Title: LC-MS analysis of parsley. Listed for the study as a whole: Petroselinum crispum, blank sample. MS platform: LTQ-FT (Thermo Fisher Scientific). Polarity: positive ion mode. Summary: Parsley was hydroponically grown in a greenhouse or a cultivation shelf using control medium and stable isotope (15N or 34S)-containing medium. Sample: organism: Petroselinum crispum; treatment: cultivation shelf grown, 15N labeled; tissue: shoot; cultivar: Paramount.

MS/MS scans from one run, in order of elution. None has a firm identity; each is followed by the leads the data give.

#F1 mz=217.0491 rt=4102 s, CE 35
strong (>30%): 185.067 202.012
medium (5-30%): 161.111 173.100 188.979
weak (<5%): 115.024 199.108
Best ion formula, uncertain: C12H9O4+. This scan alone may not settle the call. Much of the strong signal is not assigned to this ion.

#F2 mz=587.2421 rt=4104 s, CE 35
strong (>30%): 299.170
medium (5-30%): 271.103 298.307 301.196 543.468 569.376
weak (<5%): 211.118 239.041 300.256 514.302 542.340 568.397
Tentative formulas, best first: C30H39N2O8S+ 0.09. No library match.

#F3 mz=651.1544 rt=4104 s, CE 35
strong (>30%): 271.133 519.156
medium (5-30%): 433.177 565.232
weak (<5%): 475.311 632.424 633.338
Tentative formulas, best first: C23H32N4O16P+ 0.10. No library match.

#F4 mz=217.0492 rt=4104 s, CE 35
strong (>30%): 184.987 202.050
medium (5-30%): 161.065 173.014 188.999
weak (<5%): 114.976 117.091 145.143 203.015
Best ion formula, uncertain: C12H9O4+. This scan alone may not settle the call. Much of the strong signal is not assigned to this ion.

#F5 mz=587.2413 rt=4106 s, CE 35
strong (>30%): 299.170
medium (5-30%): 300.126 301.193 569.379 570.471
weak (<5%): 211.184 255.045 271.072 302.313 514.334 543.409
Tentative formulas, best first: C30H39N2O8S+ 0.21. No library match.

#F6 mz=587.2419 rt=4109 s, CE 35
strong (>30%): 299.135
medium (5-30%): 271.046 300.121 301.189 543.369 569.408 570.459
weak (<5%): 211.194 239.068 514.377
Formula: undetermined. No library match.

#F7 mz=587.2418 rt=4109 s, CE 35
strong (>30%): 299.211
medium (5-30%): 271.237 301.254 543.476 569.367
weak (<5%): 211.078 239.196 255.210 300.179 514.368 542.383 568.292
Tentative formulas, best first: C30H39N2O8S+ 0.12. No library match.

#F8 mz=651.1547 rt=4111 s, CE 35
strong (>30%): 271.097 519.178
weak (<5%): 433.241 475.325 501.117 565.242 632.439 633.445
Tentative formulas, best first: C21H37N2O17P2+ 0.10. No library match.

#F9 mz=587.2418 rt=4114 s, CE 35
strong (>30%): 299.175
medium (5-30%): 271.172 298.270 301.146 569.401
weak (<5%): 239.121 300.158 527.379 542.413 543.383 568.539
Tentative formulas, best first: C30H39N2O8S+ 0.15. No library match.

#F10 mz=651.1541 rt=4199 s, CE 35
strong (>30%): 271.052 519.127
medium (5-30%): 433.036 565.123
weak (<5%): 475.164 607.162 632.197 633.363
Tentative formulas, best first: C22H36O20P+ 0.25. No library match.

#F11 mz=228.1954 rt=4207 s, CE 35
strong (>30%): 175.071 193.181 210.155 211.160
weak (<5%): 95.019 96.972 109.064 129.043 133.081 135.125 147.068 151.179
Best ion formula, uncertain: C13H26NO2+. Much of the strong signal is not assigned to this ion.

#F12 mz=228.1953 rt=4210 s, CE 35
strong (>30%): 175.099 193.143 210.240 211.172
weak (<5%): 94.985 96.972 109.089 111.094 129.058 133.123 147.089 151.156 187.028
Best ion formula, uncertain: C13H26NO2+. Much of the strong signal is not assigned to this ion.

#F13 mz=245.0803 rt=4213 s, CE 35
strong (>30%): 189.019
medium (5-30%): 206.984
Best ion formula, uncertain: C14H13O4+. Estimated probability 0.64.
Candidates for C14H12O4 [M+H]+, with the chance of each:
  Graveolone, CC1(C)CC(=O)c2cc3ccc(=O)oc3cc2O1, p=0.26
  not listed, p=0.74

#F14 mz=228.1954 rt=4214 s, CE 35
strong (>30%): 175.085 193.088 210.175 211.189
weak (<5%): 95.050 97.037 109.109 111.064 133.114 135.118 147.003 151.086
Best ion formula, uncertain: C13H26NO2+. This scan alone may not settle the call. Much of the strong signal is not assigned to this ion.

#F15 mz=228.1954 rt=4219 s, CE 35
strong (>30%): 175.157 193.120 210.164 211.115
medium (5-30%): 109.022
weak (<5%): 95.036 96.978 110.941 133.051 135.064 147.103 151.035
Best ion formula, uncertain: C13H26NO2+. This scan alone may not settle the call. Much of the strong signal is not assigned to this ion.
